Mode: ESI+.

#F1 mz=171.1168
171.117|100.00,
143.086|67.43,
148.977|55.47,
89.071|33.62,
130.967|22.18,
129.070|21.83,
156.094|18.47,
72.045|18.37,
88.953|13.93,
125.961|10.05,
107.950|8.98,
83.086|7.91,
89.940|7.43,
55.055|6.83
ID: Ion formula C13H15+; adduct and structure open. A better scan would help confirm this. tR 263 s.

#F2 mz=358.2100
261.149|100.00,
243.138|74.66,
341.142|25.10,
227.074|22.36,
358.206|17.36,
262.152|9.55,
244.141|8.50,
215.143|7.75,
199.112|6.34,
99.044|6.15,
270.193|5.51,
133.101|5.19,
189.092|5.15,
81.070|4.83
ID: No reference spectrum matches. No formula scored well. By mass alone: 133.101 C10H13+, 99.044 C5H7O2+. tR 263 s.

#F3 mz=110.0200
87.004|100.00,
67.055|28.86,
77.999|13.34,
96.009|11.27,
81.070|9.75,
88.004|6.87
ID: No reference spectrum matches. No formula scored well. tR 263 s.

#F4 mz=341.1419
243.138|100.00 (C16H19O2+ (loss of CH6O3S)),
261.149|91.02 (C16H21O3+ (loss of CH4O2S)),
227.074|24.87 (C11H15O3S+),
199.112|13.96 (C14H15O+),
99.044|11.43 (C5H7O2+),
215.143|10.05 (C15H19O+),
244.142|9.58,
148.089|8.42,
341.139|8.01 (precursor),
262.152|7.68,
133.101|5.71 (C10H13+),
147.080|4.42 (C10H11O+)
ID: Tentative composition C17H25O5S+. This ion alone may not settle the call. Estimated probability 0.88. tR 264 s.

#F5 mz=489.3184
489.320|100.00 (precursor),
447.272|25.20 (C24H40NaO6+ (loss of C3H6)),
448.277|22.05,
471.308|14.49 (C27H44NaO5+ (loss of H2O)),
107.086|5.26 (C8H11+),
456.325|4.71,
109.101|4.65 (C8H13+),
81.070|4.39 (C6H9+),
133.102|4.17 (C10H13+),
100.874|3.94,
121.101|3.83 (C9H13+),
161.096|3.41 (C11H13O+),
69.070|2.91 (C5H9+),
56.000|2.90
ID: Tentative composition C27H46NaO6+. Class: Steroids and steroid derivatives. Estimated probability 0.72. tR 264 s.

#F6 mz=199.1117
199.112|100.00 (precursor),
74.097|43.24,
91.054|21.14 (C7H7+),
100.076|16.80,
156.094|15.61 (C12H12+•),
157.101|15.39 (C12H13+ (loss of C2H2O)),
143.086|13.06 (C11H11+ (loss of C3H4O)),
171.117|3.80 (C13H15+ (loss of CO)),
128.951|3.72,
92.058|3.16,
141.070|2.83 (C11H9+ (loss of C3H6O)),
116.962|2.60,
129.070|2.44 (C10H9+ (loss of C4H6O)),
146.962|2.34
ID: Ion formula C14H15O+; adduct and structure open. A better scan would help confirm this. Estimated probability 0.98. tR 265 s.

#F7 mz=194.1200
194.118|100.00 (precursor),
135.044|56.54 (C8H7O2+ (loss of C3H9N)),
58.066|14.12 (C3H8N+),
71.952|10.56,
147.117|8.94,
111.968|8.00,
130.989|6.02,
112.978|5.78,
135.117|3.28 (C10H15+ (loss of CHNO2)),
129.979|3.05,
119.085|2.91 (C9H11+ (loss of C2H5NO2))
ID: Likely formula C11H15NO2 ([M+H]+, ion C11H16NO2+). Estimated probability 0.84. tR 265 s.

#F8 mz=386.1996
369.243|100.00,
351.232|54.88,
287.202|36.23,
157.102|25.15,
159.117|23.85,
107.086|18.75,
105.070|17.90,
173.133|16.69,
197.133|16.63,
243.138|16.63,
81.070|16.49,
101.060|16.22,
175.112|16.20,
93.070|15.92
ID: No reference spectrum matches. No formula scored well. By mass alone: 173.133 C13H17+, 159.117 C12H15+, 157.102 C12H13+, 107.086 C8H11+, 105.070 C8H9+, 101.060 C5H9O2+, 93.070 C7H9+, 81.070 C6H9+. tR 266 s.

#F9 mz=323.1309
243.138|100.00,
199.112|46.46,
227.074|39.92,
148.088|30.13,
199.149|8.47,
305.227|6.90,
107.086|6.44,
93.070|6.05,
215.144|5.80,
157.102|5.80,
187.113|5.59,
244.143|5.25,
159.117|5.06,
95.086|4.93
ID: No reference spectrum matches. Candidate ion formulas, none certain: C17H23O4S+ (88% of fragment height). Top candidate: [M+H]+ of C17H22O4S. Assuming C17H23O4S+: main product ions: 243.138 C16H19O2+, 227.074 C11H15O3S+, 215.144 C15H19O+, 199.112 C14H15O+, 187.113 C13H15O+, 159.117 C12H15+, 157.102 C12H13+, 107.086 C8H11+, 95.086 C7H11+, 93.070 C7H9+. tR 266 s.

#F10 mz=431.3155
413.309|100.00,
95.086|46.35 (C7H11+),
109.101|36.25 (C8H13+),
121.101|34.20 (C9H13+),
107.086|32.48 (C8H11+),
145.101|31.06 (C11H13+),
81.070|30.88 (C6H9+),
93.070|26.50 (C7H9+),
159.117|25.80 (C12H15+),
199.148|23.95 (C15H19+),
147.117|22.51 (C11H15+),
135.117|22.43 (C10H15+),
105.070|22.36 (C8H9+),
133.102|21.82 (C10H13+)
ID: Ion formula C27H43O4+; adduct and structure open. Class: Steroids and steroid derivatives. Estimated probability 1.00. tR 268 s.

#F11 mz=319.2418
319.243|100.00 (precursor),
223.149|15.01 (C17H19+ (loss of C7H12)),
159.117|13.82 (C12H15+),
209.133|13.77 (C16H17+),
211.148|12.21 (C16H19+),
273.221|11.43,
263.180|10.27 (C20H23+ (loss of C4H8)),
109.101|10.25 (C8H13+),
272.209|10.23,
123.117|9.09 (C9H15+),
107.086|9.03 (C8H11+),
95.086|7.43 (C7H11+),
81.070|7.40 (C6H9+),
121.101|6.99 (C9H13+)
ID: Ion formula C24H31+; adduct and structure open. A better scan would help confirm this. Estimated probability 0.91. tR 271 s.

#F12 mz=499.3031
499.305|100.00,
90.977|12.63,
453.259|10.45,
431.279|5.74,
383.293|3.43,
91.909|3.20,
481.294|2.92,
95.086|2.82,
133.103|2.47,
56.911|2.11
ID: Tentative composition C28H44NaO6+. This ion alone may not settle the call. tR 272 s.

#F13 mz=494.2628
202.084|100.00 (C10H13NNaO2+),
327.169|43.33,
148.074|23.38 (C7H11NNaO+),
120.066|23.16 (C4H10NO3+),
315.167|6.68,
107.086|4.85 (C8H11+),
147.117|4.54 (C11H15+),
95.085|4.32 (C7H11+),
453.259|4.00
ID: Tentative composition C26H37N3NaO5+. This ion alone may not settle the call. Estimated probability 0.74. tR 273 s.

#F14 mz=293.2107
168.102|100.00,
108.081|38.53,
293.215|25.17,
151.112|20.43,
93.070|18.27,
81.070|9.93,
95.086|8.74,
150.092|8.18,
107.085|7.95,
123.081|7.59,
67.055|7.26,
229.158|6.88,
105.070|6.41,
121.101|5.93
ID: Ion formula C18H29O3+; adduct and structure open. Some main peaks are unassigned, so the spectrum may be mixed. tR 274 s.

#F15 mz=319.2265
319.226|100.00 (precursor),
273.221|75.44 (C19H29O+ (loss of CH2O2)),
255.211|50.63 (C19H27+ (loss of CH2O2 + H2O)),
301.214|39.38,
123.117|23.10 (C9H15+),
109.102|22.96 (C8H13+),
263.164|22.11 (C16H23O3+ (loss of C4H8)),
147.117|18.99 (C11H15+),
81.070|17.98 (C6H9+),
133.102|17.61 (C10H13+),
217.159|16.03 (C15H21O+),
193.122|15.73 (C12H17O2+),
69.070|14.04 (C5H9+),
173.133|13.32 (C13H17+)
ID: Likely formula C20H30O3 ([M+H]+, ion C20H31O3+). Estimated probability 0.80. tR 274 s.
Ranked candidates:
Isosteviol, CC12CCC3C(CCC4C(C)(C(=O)O)CCCC34C)(CC1=O)C2 as [M+H]+: 0.12
Steviol, C=C1CC23CCC4C(C)(C(=O)O)CCCC4(C)C2CCC1(O)C3 as [M+H]+: 0.09
C=C1CCC2C(C)(C(=O)O)CCCC2(C)C1CCC(=CCO)CO as [M+H-H2O]+: 0.07
CC(C)C1=CC2(O)CCC3C(C)(C)CCCC34C(=O)OC24CC1 as [M+H]+: 0.05
not listed: 0.67

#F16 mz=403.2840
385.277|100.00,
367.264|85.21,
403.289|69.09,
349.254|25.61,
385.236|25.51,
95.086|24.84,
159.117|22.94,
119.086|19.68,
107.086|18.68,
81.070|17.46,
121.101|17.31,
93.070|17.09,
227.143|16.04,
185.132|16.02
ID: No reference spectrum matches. No formula scored well. Precursor loses 2 H2O to 367.264. By mass alone: 159.117 C12H15+, 121.101 C9H13+, 119.086 C9H11+, 107.086 C8H11+, 95.086 C7H11+, 93.070 C7H9+, 81.070 C6H9+. tR 275 s.

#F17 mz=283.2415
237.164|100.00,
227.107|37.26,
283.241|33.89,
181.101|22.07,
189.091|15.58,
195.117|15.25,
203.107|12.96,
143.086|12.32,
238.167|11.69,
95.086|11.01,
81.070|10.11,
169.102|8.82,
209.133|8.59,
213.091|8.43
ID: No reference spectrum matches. No formula scored well. By mass alone: 169.102 C13H13+, 143.086 C11H11+, 95.086 C7H11+, 81.070 C6H9+. tR 276 s.

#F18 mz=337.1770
337.176|100.00 (precursor),
319.237|7.06,
171.117|5.36 (C13H15+),
109.101|4.52 (C8H13+),
173.132|4.44 (C13H17+),
123.117|4.37 (C9H15+),
81.070|4.28 (C6H9+),
135.117|4.19 (C10H15+),
95.086|3.94 (C7H11+),
119.085|3.88 (C9H11+),
133.101|3.84 (C10H13+),
185.133|3.82 (C14H17+),
107.086|3.75 (C8H11+),
161.133|3.49 (C12H17+)
ID: Tentative composition C20H26NaO3+. A better scan would help confirm this. Estimated probability 0.83. tR 276 s.
Ranked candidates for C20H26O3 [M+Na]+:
Estradiol acetate, CC(=O)Oc1ccc2c(c1)CCC1C2CCC2(C)C(O)CCC12: 0.12
not listed: 0.88

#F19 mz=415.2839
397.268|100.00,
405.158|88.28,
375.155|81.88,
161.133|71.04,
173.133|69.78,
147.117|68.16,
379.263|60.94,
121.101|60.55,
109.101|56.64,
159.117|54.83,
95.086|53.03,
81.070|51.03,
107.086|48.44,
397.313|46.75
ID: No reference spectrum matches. No formula scored well. Precursor loses 2 H2O to 379.263. By mass alone: 173.133 C13H17+, 161.133 C12H17+, 159.117 C12H15+, 147.117 C11H15+, 121.101 C9H13+, 109.101 C8H13+, 107.086 C8H11+, 95.086 C7H11+, 81.070 C6H9+. tR 276 s.

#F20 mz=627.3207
150.092|100.00 (C9H12NO+),
275.175|85.60 (C16H23N2O2+),
293.186|39.33 (C16H25N2O3+),
168.102|27.59 (C9H14NO2+),
166.069|27.03 (C9H12NS+),
335.143|24.58,
210.059|23.43 (C10H12NO2S+),
168.048|22.68 (C8H10NOS+),
126.092|21.19 (C7H12NO+),
233.165|14.40 (C14H21N2O+),
108.081|12.51 (C7H10N+),
291.152|8.38 (C16H23N2OS+),
83.086|7.45 (C6H11+),
180.102|5.02 (C10H14NO2+)
ID: Tentative composition C33H47N4O6S+. Estimated probability 0.81. tR 278 s.

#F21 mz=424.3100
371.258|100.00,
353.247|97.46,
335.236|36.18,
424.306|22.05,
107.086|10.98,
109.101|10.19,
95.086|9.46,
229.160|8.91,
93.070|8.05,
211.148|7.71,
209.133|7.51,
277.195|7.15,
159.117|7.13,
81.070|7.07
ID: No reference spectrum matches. No formula scored well. By mass alone: 159.117 C12H15+, 109.101 C8H13+, 107.086 C8H11+, 95.086 C7H11+, 93.070 C7H9+, 81.070 C6H9+. tR 278 s.

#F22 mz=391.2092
355.264|100.00,
159.117|46.75 (C12H15+),
391.211|43.95 (precursor),
373.274|40.92,
337.254|23.69,
145.101|22.50 (C11H13+),
105.070|18.42 (C8H9+),
133.101|16.35 (C10H13+),
161.133|15.58 (C12H17+),
135.117|12.51 (C10H15+),
121.102|11.82 (C9H13+),
81.070|11.71 (C6H9+),
147.117|11.64 (C11H15+),
173.133|10.82 (C13H17+)
ID: Tentative composition C20H32NaO6+. This ion alone may not settle the call. Estimated probability 0.86. tR 279 s.

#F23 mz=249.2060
95.086|100.00 (C7H11+),
121.101|94.53 (C9H13+),
59.050|93.50 (C3H7O+),
93.070|83.83 (C7H9+),
189.164|78.72,
107.086|76.53 (C8H11+),
135.117|69.18 (C10H15+),
147.117|56.20 (C11H15+),
81.070|54.68 (C6H9+),
109.102|54.65 (C8H13+),
65.901|46.81
ID: Tentative composition C13H29O4+. Estimated probability 0.83. tR 279 s.
Ranked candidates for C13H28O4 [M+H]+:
4,4-bis(3-hydroxypropyl)heptane-1,7-diol, OCCCC(CCCO)(CCCO)CCCO: 0.17
4,4-bis(3-hydroxypropyl)heptane-1,5-diol, CCC(O)C(CCCO)(CCCO)CCCO: 0.05
6-methoxy-4,4-bis(2-methoxyethyl)hexan-1-ol, COCCC(CCCO)(CCOC)CCOC: 0.03
not listed: 0.75

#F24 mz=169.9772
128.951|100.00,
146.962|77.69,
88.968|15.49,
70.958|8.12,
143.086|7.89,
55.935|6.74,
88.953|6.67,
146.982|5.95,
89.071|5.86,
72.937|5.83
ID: Reads as inorganic or metal-containing ion. Estimated probability 0.80. tR 280 s.

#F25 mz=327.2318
327.232|100.00 (precursor),
202.084|84.62,
253.195|66.60 (C19H25+ (loss of C3H6O2)),
159.117|63.62 (C12H15+),
147.117|54.05 (C11H15+),
145.101|43.19 (C11H13+),
105.070|36.21 (C8H9+),
131.086|35.50 (C10H11+),
133.101|32.67 (C10H13+),
148.073|31.05,
107.086|27.56 (C8H11+),
309.258|26.66,
95.086|25.05 (C7H11+),
161.133|24.90 (C12H17+)
ID: Ion formula C22H31O2+; adduct and structure open. Estimated probability 1.00. tR 281 s.

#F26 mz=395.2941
395.296|100.00 (precursor),
355.189|63.48,
69.070|14.26 (C5H9+),
171.117|11.78 (C13H15+),
377.285|11.54 (C27H37O+ (loss of H2O)),
95.086|11.21 (C7H11+),
121.101|10.91 (C9H13+),
107.086|10.89 (C8H11+),
109.102|10.29 (C8H13+),
185.133|9.84 (C14H17+),
157.102|9.08 (C12H13+),
105.070|8.64 (C8H9+),
313.218|8.60,
135.117|8.37 (C10H15+)
ID: Ion formula C27H39O2+; adduct and structure open. Estimated probability 0.92. tR 282 s.
Ranked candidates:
Calcipotriol, C=C1C(=CC=C2CCCC3(C)C2CCC3C(C)C=CC(O)C2CC2)CC(O)CC1O as [M+H-H2O]+: 0.25
3,7-Dioxo-5alpha-cholestan-26-oic acid, CC(CCCC(C)C1CCC2C3C(=O)CC4CC(=O)CCC4(C)C3CCC12C)C(=O)O as [M+H-2H2O]+: 0.04
CC1=C(CCC(C)CO)OC2CC3C4CCC5CC(O)CCC5(C)C4CC(=O)C3(C)C12 as [M+H-2H2O]+: 0.03
not listed: 0.68

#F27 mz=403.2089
403.209|100.00 (precursor),
385.199|36.50 (C21H30NaO5+ (loss of H2O)),
386.202|5.02,
385.275|4.40,
367.262|4.29,
95.086|4.17 (C7H11+),
145.101|2.03 (C11H13+),
119.085|2.01 (C9H11+),
81.070|1.89 (C6H9+),
159.117|1.86 (C12H15+),
107.085|1.76 (C8H11+),
121.101|1.66 (C9H13+),
384.263|1.60,
133.101|1.54 (C10H13+)
ID: Likely formula C21H32O6 ([M+Na]+, ion C21H32NaO6+). Estimated probability 0.75. tR 282 s.

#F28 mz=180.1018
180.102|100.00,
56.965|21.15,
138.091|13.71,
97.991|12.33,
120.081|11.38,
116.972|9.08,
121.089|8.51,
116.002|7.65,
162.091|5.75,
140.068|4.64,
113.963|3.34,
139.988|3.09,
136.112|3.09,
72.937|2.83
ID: Ion formula C10H14NO2+; adduct and structure open. tR 283 s.

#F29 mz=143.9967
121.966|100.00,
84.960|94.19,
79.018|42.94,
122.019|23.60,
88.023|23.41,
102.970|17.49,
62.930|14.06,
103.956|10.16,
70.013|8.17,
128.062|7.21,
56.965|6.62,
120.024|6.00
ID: Reads as inorganic or metal-containing ion. A better scan would help confirm this. Estimated probability 0.78. tR 287 s.

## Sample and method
Organism or sample type: Rattus norvegicus
Acquired on: Q Exactive
Preparation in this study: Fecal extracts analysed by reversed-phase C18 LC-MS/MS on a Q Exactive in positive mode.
Material: feces
Treatment: prebiotic diet
Setting: normal light-dark cycle
Data set: ONR Primary - Rat - fecal
MassIVE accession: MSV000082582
